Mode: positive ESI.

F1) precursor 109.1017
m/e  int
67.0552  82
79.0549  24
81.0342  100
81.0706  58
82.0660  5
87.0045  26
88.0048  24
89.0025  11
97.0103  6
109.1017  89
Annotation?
Ion formula C8H13+; adduct and structure open. A better scan would help confirm this. Confidence 0.95. RT = 935 s.
Annotated peaks: 109.1017: C8H13+ precursor; 81.0706: C6H9+; 79.0549: C6H7+; 67.0552: C5H7+

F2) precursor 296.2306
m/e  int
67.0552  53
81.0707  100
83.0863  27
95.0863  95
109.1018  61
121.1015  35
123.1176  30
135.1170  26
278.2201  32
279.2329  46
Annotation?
Ion formula C18H31O3+; adduct and structure open. The selected precursor is its M+1 isotope peak. Confidence 0.95. RT = 947 s

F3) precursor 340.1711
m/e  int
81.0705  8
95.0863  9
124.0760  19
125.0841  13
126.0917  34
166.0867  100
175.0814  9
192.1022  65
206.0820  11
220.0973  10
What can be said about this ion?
By mass alone: 95.0863 C7H11+, 81.0705 C6H9+. No formula scored well. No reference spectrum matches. RT = 962 s

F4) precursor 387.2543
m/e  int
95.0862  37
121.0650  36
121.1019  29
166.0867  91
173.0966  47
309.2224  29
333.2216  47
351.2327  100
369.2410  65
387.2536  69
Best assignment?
Ion formula C24H35O4+; adduct and structure open. Likely class: Steroids and steroid derivatives. A better scan would help confirm this. Confidence 0.96. RT = 966 s.
Annotated peaks: 387.2536: C24H35O4+ precursor; 351.2327: C24H31O2+; 333.2216: C24H29O+; 309.2224: C22H29O+; 173.0966: C12H13O+; 121.1019: C9H13+; 121.0650: C8H9O+; 95.0862: C7H11+

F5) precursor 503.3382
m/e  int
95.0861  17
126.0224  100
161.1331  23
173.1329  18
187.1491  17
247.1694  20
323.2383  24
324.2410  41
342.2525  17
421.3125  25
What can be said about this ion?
Ion formula C30H47O6+; adduct and structure open. Confidence 0.96. RT = 970 s.
Annotated peaks: 421.3125: C29H41O2+; 323.2383: C23H31O+; 247.1694: C16H23O2+; 187.1491: C14H19+; 173.1329: C13H17+; 161.1331: C12H17+; 95.0861: C7H11+

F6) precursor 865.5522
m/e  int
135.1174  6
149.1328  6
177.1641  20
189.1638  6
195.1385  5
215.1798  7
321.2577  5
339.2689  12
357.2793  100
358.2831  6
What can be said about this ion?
By mass alone: 149.1328 C11H17+, 135.1174 C10H15+. No formula scored well. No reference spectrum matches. RT = 976 s

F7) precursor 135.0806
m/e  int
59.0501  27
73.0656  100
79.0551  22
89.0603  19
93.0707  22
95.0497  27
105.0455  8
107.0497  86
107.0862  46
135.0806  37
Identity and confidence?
Ion formula C9H11O+; adduct and structure open. Confidence 1.00. RT = 977 s.
Annotated peaks: 135.0806: C9H11O+ precursor; 107.0862: C8H11+; 107.0497: C7H7O+; 95.0497: C6H7O+; 93.0707: C7H9+; 79.0551: C6H7+; 59.0501: C3H7O+

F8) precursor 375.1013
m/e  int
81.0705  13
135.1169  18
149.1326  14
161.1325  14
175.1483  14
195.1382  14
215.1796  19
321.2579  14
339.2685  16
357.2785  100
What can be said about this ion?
By mass alone: 161.1325 C12H17+, 149.1326 C11H17+, 135.1169 C10H15+, 81.0705 C6H9+. No formula scored well. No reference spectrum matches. RT = 978 s

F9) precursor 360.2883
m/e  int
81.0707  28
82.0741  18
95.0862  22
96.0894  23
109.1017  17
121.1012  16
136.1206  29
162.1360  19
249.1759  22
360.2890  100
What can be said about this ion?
By mass alone: 121.1012 C9H13+, 109.1017 C8H13+, 95.0862 C7H11+, 81.0707 C6H9+. No formula scored well. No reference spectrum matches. RT = 979 s

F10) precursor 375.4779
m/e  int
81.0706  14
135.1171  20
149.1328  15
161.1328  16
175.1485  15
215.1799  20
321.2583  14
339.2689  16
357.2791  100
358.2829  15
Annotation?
By mass alone: 161.1328 C12H17+, 149.1328 C11H17+, 135.1171 C10H15+, 81.0706 C6H9+. No formula scored well. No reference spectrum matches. RT = 980 s

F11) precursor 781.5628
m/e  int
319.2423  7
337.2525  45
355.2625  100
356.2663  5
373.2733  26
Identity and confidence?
Ion formula C48H77O8+; adduct and structure open. RT = 982 s

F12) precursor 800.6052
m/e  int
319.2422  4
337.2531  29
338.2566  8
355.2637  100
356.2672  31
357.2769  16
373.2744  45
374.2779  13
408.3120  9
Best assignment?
Best ion formula, uncertain: C48H82NO8+. This ion alone may not settle the call. Confidence 0.78. RT = 982 s.
Annotated peaks: 408.3120: C24H42NO4+; 373.2744: C24H37O3+; 355.2637: C24H35O2+; 337.2531: C24H33O+; 319.2422: C24H31+

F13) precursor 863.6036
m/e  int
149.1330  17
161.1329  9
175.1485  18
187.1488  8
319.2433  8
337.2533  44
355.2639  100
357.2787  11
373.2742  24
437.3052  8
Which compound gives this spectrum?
By mass alone: 161.1329 C12H17+, 149.1330 C11H17+. No formula scored well. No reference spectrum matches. RT = 986 s

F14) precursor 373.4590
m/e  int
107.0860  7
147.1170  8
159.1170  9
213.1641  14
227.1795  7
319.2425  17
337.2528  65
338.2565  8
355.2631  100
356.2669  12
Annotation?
By mass alone: 159.1170 C12H15+, 147.1170 C11H15+, 107.0860 C8H11+. No formula scored well. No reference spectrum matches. RT = 986 s

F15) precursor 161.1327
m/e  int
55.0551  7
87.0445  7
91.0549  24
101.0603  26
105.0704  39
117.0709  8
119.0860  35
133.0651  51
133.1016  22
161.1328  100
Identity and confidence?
Ion formula C12H17+; adduct and structure open. Confidence 1.00. RT = 991 s.
Chance of each structure for C12H18O [M+H-H2O]+: Propofol, CC(C)c1cccc(C(C)C)c1O 0.34; p-Hydroxydiisopropylbenzene, CC(C)c1ccc(C(C)(C)O)cc1 0.04; other 0.62
Annotated peaks: 161.1328: C12H17+ precursor; 133.1016: C10H13+; 119.0860: C9H11+; 117.0709: C9H9+; 105.0704: C8H9+; 91.0549: C7H7+; 55.0551: C4H7+

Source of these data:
Source: Mus musculus
Acquired on: Q-Exactive
Preparation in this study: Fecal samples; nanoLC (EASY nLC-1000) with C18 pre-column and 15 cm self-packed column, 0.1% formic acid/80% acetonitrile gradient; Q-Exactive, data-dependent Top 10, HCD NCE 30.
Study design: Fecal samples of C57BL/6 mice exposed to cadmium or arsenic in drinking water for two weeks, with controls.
Strain: C57BL/6
Method: nanoLC Q-Exactive positive DDA
Time: 2 weeks exposure
Medium: drinking water
Material: feces
Title: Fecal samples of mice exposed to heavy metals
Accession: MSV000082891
